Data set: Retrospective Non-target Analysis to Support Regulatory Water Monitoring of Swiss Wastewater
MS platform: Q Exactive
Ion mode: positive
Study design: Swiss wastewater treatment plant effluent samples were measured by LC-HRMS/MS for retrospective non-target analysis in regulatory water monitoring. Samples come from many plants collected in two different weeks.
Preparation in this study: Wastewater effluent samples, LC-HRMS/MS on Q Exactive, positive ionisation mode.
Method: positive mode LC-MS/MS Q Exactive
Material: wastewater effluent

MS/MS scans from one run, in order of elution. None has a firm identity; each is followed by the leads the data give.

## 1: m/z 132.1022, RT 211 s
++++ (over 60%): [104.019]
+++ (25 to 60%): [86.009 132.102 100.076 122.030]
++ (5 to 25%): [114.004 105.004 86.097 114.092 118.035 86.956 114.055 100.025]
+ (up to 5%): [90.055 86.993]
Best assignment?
Ion C6H14NO2+, likely [M+H]+ of C6H13NO2; structure open. Much of the strong signal is not assigned to this ion.

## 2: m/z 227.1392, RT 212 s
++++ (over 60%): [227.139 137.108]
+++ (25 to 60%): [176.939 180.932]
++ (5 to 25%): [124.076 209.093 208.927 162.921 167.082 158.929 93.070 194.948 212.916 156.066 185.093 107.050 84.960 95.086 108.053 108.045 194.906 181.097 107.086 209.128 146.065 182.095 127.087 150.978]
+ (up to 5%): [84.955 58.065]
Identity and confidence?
Best ion formula, uncertain: C11H19N2O3+. This scan alone may not settle the call.

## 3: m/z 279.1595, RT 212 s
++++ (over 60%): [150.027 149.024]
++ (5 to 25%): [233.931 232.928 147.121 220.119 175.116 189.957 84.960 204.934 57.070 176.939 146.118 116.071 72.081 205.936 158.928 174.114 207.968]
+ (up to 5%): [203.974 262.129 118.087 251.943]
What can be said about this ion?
Best ion formula, uncertain: C16H23O4+. Much of the strong signal is not assigned to this ion.

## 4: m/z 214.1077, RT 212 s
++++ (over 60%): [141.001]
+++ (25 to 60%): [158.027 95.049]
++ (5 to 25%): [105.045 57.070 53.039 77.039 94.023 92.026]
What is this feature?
Best ion formula, uncertain: C10H16NO4+. The call may need more than this one scan. Much of the strong signal is not assigned to this ion.

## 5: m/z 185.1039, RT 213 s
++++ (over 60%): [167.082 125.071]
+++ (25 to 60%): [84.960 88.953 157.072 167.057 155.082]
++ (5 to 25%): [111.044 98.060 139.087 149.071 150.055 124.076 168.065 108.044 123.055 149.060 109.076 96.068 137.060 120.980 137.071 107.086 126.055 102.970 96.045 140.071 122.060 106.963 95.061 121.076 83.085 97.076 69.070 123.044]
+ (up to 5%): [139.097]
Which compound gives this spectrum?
Best ion formula, uncertain: C7H13N4O2+. This scan alone may not settle the call.

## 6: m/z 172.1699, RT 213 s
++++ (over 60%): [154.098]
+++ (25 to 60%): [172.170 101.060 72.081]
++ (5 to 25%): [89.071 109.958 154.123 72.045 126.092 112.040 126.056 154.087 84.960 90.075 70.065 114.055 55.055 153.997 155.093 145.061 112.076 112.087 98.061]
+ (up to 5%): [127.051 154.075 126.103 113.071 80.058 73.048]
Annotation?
Best ion formula, uncertain: C10H22NO+.

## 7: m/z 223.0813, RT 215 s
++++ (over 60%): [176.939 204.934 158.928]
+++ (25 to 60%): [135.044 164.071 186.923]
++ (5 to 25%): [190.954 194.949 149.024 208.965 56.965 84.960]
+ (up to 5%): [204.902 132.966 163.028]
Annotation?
Reads as inorganic or metal-containing ion. Estimated probability 0.80.

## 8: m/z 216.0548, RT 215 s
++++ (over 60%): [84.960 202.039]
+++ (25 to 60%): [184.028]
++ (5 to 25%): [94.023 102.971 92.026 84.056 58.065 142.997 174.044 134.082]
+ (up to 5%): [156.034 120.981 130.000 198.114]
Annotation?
Likely calcium adduct ion: CaC7H14NO4+. Estimated probability 0.68.

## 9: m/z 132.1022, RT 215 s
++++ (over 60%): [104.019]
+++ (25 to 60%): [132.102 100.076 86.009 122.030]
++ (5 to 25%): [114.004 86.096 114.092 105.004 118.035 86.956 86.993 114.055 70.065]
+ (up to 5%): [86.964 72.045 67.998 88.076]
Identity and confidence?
Ion C6H14NO2+, likely [M+H]+ of C6H13NO2; structure open.

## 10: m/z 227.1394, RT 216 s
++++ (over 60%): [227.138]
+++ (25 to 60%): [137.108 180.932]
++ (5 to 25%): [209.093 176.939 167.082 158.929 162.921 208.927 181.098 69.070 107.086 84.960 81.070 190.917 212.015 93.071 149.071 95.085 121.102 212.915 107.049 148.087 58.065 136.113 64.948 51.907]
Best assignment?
Losses from the precursor: C2H6O to 181.098. Fragments with one fitting formula: 167.082 C8H11N2O2+, 137.108 C8H13N2+, 121.102 C9H13+, 107.086 C8H11+, 107.049 C7H7O+, 95.085 C7H11+, 93.071 C7H9+, 81.070 C6H9+, 69.070 C5H9+, 58.065 C3H8N+. No confident formula. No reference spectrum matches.

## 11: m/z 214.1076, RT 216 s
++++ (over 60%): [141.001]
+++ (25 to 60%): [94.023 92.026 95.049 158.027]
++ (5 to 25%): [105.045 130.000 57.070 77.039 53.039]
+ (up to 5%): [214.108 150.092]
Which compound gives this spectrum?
Fragments with one fitting formula: 105.045 C6H5N2+, 95.049 C6H7O+, 77.039 C6H5+, 57.070 C4H9+, 53.039 C4H5+. No confident formula. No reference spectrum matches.

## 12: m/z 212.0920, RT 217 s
++++ (over 60%): [92.026 [C6H4O+•]]
+++ (25 to 60%): [94.023]
++ (5 to 25%): [128.003 130.000 212.092 [C10H14NO4+ precursor]]
Identity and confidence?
The ion is C10H14NO4+. This scan alone may not settle the call. Estimated probability 0.94.

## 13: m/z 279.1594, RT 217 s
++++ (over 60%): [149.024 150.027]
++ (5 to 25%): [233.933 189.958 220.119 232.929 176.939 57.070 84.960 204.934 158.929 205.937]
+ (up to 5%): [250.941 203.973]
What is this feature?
[M+H]+ of C16H22O4; a weak lead is Dibutyl phthalate, CCCCOC(=O)c1ccccc1C(=O)OCCCC or something close to it. Much of the strong signal is not assigned to this ion.

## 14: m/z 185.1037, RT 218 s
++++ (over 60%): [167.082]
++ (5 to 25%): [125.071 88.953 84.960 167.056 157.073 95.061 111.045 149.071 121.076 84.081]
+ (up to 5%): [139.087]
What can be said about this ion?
Best ion formula, uncertain: C7H13N4O2+. This scan alone may not settle the call. Much of the strong signal is not assigned to this ion.

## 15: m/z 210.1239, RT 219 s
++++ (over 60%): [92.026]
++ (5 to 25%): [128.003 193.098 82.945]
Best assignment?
Ranked ion formulas (unconfirmed): C10H16N3O2+ (score 0.54, explains 60%). If right, neutral C10H15N3O2, [M+H]+. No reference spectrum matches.

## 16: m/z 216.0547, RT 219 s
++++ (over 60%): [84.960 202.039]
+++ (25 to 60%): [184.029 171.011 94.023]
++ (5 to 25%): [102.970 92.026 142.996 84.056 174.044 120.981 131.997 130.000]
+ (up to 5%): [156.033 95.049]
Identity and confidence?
Likely calcium adduct ion: CaC7H14NO4+. Estimated probability 0.68.
